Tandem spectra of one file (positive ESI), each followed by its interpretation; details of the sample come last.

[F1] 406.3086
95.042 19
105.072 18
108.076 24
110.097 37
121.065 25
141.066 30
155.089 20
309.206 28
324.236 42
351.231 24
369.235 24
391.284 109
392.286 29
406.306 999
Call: Small ions: 110.097 C7H12N+. Retention time: 754 s.

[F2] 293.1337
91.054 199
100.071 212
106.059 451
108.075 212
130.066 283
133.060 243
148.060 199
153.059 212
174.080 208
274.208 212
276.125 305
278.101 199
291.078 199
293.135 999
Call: No annotation. Retention time: 758 s.

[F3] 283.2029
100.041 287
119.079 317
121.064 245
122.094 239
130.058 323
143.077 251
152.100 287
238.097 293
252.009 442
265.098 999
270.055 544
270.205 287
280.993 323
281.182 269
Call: No confident match or formula. Retention time: 760 s.

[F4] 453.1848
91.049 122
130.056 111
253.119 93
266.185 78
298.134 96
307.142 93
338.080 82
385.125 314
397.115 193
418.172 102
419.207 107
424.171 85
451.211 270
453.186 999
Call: Not annotated. Retention time: 761 s.

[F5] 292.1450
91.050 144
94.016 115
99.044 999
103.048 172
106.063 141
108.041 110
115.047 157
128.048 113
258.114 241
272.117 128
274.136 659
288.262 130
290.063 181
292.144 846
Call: Composition C18H18N3O+; not identified further. A better scan would help confirm this. Retention time: 767 s.

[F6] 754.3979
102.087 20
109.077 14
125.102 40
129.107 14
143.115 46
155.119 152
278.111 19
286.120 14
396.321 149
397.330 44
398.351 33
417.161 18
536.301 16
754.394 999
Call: Small ions: 155.119 C8H15N2O+, 109.077 C6H9N2+. Retention time: 779 s.

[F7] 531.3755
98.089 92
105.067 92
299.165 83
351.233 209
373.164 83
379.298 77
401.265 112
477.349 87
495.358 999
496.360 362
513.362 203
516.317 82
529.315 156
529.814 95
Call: Neutral losses: H2O to 513.362. Ranked ion formulas (unconfirmed): C26H51N4O7+ 0.12. Retention time: 781 s.

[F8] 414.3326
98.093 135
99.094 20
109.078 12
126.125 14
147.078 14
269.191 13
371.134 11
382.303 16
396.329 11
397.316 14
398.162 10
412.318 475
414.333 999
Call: Composition C27H44NO2+; not identified further. Retention time: 786 s.

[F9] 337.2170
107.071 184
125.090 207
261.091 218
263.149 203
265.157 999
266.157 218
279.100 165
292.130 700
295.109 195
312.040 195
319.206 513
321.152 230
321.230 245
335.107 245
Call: Best ion formula, uncertain: C23H29O2+. Much of the strong signal is not assigned to this ion. Retention time: 802 s.

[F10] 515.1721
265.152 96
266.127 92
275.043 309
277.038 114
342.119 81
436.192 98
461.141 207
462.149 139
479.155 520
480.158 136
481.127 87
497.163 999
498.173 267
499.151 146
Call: Neutral losses: H2O to 497.163, 3 H2O to 461.141. Retention time: 804 s.

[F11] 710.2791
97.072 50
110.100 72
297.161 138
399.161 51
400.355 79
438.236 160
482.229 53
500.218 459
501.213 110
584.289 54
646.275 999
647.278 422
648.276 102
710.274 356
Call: Ranked ion formulas (unconfirmed): C37H44NO13+ 0.18; C30H48NO18+ 0.12. Retention time: 806 s.

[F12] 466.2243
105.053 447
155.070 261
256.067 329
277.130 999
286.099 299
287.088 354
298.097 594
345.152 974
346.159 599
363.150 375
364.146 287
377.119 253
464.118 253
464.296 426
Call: Small ions: 105.053 C4H9O3+. Retention time: 835 s.

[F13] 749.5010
267.171 296 C19H23O+
295.130 70 C19H19O3+
335.134 77
339.246 70
367.227 72
375.253 999 C23H35O4+
376.251 258
377.252 113
398.336 784
399.347 165 C24H47O4+
445.179 67 C24H29O8+
475.228 67 C26H35O8+
747.262 77
749.498 124 C46H69O8+ precursor
Call: Best ion formula, uncertain: C46H69O8+. This ion alone may not settle the call. Retention time: 844 s.

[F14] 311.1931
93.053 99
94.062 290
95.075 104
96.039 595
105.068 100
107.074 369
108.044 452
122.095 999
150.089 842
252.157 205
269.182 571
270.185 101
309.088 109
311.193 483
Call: Neutral losses: C2H2O to 269.182. Small ions: 93.053 C3H9O3+. Retention time: 850 s.

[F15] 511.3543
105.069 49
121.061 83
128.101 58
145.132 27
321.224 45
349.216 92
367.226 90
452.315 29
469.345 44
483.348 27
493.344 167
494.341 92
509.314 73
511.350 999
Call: Neutral losses: H2O to 493.344, C2H2O to 469.345. Retention time: 856 s.

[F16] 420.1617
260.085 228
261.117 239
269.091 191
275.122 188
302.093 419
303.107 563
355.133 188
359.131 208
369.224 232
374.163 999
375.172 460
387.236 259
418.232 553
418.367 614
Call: Unknown. Retention time: 862 s.

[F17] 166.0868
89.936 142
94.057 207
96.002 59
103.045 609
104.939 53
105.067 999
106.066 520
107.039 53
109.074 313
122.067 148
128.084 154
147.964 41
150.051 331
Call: Best ion formula, uncertain: C9H12NO2+. Much of the strong signal is not assigned to this ion. Retention time: 862 s.

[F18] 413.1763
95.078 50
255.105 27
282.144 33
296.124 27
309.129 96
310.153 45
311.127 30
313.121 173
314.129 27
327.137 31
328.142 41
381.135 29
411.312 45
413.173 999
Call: Ranked ion formulas (unconfirmed): C22H23F2N4O2+ 0.29. Retention time: 873 s.

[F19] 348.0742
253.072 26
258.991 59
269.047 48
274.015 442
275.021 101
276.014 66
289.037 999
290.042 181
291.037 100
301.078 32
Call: Ranked ion formulas (unconfirmed): C13H18NO8S+ 0.23. Retention time: 873 s.

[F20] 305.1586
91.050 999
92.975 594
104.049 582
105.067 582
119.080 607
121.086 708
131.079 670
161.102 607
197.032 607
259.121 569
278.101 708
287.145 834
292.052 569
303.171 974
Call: Neutral losses: H2O to 287.145. Small ions: 131.079 C5H11N2O2+. Retention time: 877 s.

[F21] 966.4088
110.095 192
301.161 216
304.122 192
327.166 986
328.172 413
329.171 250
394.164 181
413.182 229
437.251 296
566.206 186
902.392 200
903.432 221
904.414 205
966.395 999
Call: Neutral losses: CH2O2 + H2O to 902.392. Retention time: 880 s.

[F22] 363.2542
91.048 113
105.031 63 C7H5O+
109.074 75
281.220 74
299.191 91
306.132 64
309.209 160
315.114 120
317.085 77
318.125 116
327.232 999 C22H31O2+ (2 H2O lost)
328.228 201
336.229 71
361.196 103
Call: Best ion formula, uncertain: C22H35O4+. Retention time: 884 s.

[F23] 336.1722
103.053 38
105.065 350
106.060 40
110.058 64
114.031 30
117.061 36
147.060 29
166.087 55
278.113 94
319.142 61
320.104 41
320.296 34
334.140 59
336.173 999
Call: Neutral losses: NH3 to 319.142. Ranked ion formulas (unconfirmed): C17H26N3O2S+ 0.31. Retention time: 884 s.

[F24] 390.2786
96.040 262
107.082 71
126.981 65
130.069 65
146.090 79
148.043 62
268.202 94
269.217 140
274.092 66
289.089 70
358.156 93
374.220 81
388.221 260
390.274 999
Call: No confident match or formula. Retention time: 890 s.

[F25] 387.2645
98.094 257
115.049 110 C4H7N2O2+
117.065 227 C4H9N2O2+
303.205 513 C18H27N2O2+ (C5H8O lost)
327.235 282
342.322 93
343.238 525 C21H31N2O2+ (C2H4O lost)
344.222 111 C21H30NO3+ (C2H5N lost)
351.238 256 C23H31N2O+ (2 H2O lost)
369.249 999 C23H33N2O2+ (H2O lost)
370.266 104
385.172 89
385.216 123
385.351 175
Call: Best ion formula, uncertain: C23H35N2O3+. Retention time: 895 s.

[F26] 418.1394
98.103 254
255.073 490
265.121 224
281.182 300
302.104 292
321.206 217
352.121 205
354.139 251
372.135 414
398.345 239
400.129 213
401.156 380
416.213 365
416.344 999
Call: Neutral losses: H2O to 400.129, CH2O2 to 372.135. Retention time: 899 s.

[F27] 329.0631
105.032 70 C7H5O+
109.003 61
121.027 67 C7H5O2+
267.019 75
283.056 685 C16H11O5+ (CH2O2 lost)
284.067 149
296.034 99
297.039 335 C16H9O6+ (CH4O lost)
311.057 312 C17H11O6+ (H2O lost)
312.074 64
312.185 53
314.049 60
327.129 70
329.062 999 C17H13O7+ precursor
Call: C17H13O7+; most likely C17H12O7 as [M+H]+. No structure assigned. A better scan would help confirm this. Retention time: 899 s.

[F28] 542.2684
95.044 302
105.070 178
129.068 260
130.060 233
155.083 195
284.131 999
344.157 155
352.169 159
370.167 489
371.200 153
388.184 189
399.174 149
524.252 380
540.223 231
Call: Neutral losses: H2O to 524.252. Ranked ion formulas (unconfirmed): C29H40N3O5S+ 0.15. Retention time: 910 s.

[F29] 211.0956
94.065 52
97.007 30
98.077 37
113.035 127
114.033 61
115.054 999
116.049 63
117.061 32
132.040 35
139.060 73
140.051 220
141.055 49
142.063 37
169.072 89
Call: Ranked ion formulas (unconfirmed): C11H15O4+ 0.25. Retention time: 920 s.

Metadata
Organism: Bacteria (unidentified marine isolate)
Mass spectrometer: micrOTOF-Q II
Preparation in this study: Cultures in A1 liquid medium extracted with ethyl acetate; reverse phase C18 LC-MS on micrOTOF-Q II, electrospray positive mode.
This injection: medium: A1 liquid medium; method: C18 reverse phase, ESI positive, micrOTOF-Q II; insecticidal activity class: C; material: bacterial culture extract; extract: ethyl acetate
Data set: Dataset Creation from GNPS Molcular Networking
Keywords: Marine, Bacteria
Accession: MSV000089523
